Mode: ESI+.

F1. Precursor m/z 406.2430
109.0647 (16, C7H9O+), 111.0804 (15, C7H11O+), 113.0598 (16, C6H9O2+), 115.0754 (23, C6H11O2+), 123.0805 (37, C8H11O+), 137.0961 (15, C9H13O+), 155.0426 (24), 348.2147 (22), 365.2417 (100), 366.2451 (16)
Result: Best ion formula, uncertain: C19H36NO8+. A better scan would help confirm this. Estimated probability 0.62. RT 426 s.

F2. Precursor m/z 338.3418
109.1013 (23, C8H13+), 121.1013 (21, C9H13+), 123.1169 (24, C9H15+), 135.1170 (33, C10H15+), 149.1328 (30, C11H17+ loss of C11H27NO), 209.0785 (28), 299.0619 (21), 303.3047 (48, C22H39+ loss of H2O + NH3), 321.3160 (42, C22H41O+ loss of NH3), 338.3420 (100, C22H44NO+ (precursor))
Result: A weak lead: FA 22:1 amide, C22H43NO, [M+H]+. Estimated probability 0.55. RT 485 s.

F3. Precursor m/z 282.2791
109.1013 (18, C8H13+ loss of C10H23NO), 111.1169 (24, C8H15+ loss of C10H21NO), 114.0914 (15, C6H12NO+ loss of C12H24), 121.1012 (17, C9H13+ loss of C9H23NO), 135.1169 (28, C10H15+ loss of C8H21NO), 149.1327 (22, C11H17+ loss of C7H19NO), 163.1482 (16), 247.2422 (49, C18H31+ loss of H2O + NH3), 265.2527 (32, C18H33O+ loss of NH3), 282.2793 (100, C18H36NO+ (precursor))
Result: A weak lead: FA 18:1 amide, C18H35NO, [M+H]+. Estimated probability 0.51. RT 500 s.

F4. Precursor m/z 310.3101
109.1012 (3, C8H13+), 123.0417 (8), 137.0573 (3), 181.0838 (7), 193.0840 (3), 228.2325 (38, C14H30NO+ loss of C6H10), 229.2357 (3), 237.1094 (5), 270.2795 (8, C17H36NO+ loss of C3H4), 310.3107 (100, C20H40NO+ (precursor))
Result: Best ion formula, uncertain: C20H40NO+. Estimated probability 0.63. RT 509 s.

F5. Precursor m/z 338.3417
109.1013 (6, C8H13+), 111.1168 (7, C8H15+), 121.1012 (8, C9H13+), 135.1169 (8, C10H15+), 149.1327 (8, C11H17+ loss of C11H27NO), 256.2638 (21, C16H34NO+ loss of C6H10), 298.3105 (5, C19H40NO+ loss of C3H4), 303.3048 (19, C22H39+ loss of H2O + NH3), 321.3156 (18, C22H41O+ loss of NH3), 338.3420 (100, C22H44NO+ (precursor))
Result: Probably FA 22:1 amide, C22H43NO, as [M+H]+. Estimated probability 0.90. RT 529 s.

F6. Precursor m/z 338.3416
100.0757 (9, C5H10NO+), 109.1012 (12, C8H13+), 111.1169 (14, C8H15+), 128.1070 (9, C7H14NO+), 135.1170 (15, C10H15+), 149.1327 (10, C11H17+ loss of C11H27NO), 209.0784 (25), 303.3049 (27, C22H39+ loss of H2O + NH3), 321.3155 (26, C22H41O+ loss of NH3), 338.3419 (100, C22H44NO+ (precursor))
Result: A weak lead: FA 22:1 amide, C22H43NO, [M+H]+. Estimated probability 0.58. RT 550 s.

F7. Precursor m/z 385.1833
121.0623 (11, C6H10NaO+), 123.0416 (50, C5H8NaO2+), 125.0209 (13, C4H6NaO3+), 137.0574 (46, C6H10NaO2+), 181.0835 (21, C8H14NaO3+), 183.0627 (26, C7H12NaO4+), 197.0784 (24, C8H14NaO4+ loss of C9H16O4), 255.1204 (100, C11H20NaO5+ loss of C6H10O3), 311.1468 (16, C14H24NaO6+ loss of C3H6O2), 385.1835 (52, C17H30NaO8+ (precursor))
Result: Best ion formula, uncertain: C17H30NaO8+. Estimated probability 0.60. RT 554 s.

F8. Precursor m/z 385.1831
121.0622 (10, C6H10NaO+), 123.0416 (57, C5H8NaO2+), 137.0574 (49, C6H10NaO2+), 181.0836 (23, C8H14NaO3+), 183.0629 (27, C7H12NaO4+), 197.0785 (20, C8H14NaO4+ loss of C9H16O4), 237.1095 (12, C11H18NaO4+ loss of C6H12O4), 255.1204 (100, C11H20NaO5+ loss of C6H10O3), 311.1465 (15, C14H24NaO6+ loss of C3H6O2), 385.1833 (47, C17H30NaO8+ (precursor))
Result: Best ion formula, uncertain: C17H30NaO8+. Estimated probability 0.60. RT 567 s.

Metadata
Organism or sample type: Bacillus sp. YR335
MS platform: Q Exactive
Study design: Bacterial isolates from Populus trees were each grown in R2A medium, and their culture supernatants were profiled by LC-MS/MS. The study surveys the metabolite output of 153 isolates, with culture medium blanks as controls.
Method: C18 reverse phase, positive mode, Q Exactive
Extract: methanol-water (1:1)
Medium: R2A
Strain: Bacillus sp. YR335
Material: culture supernatant
Data set: Populus trees 153 microbial isolates
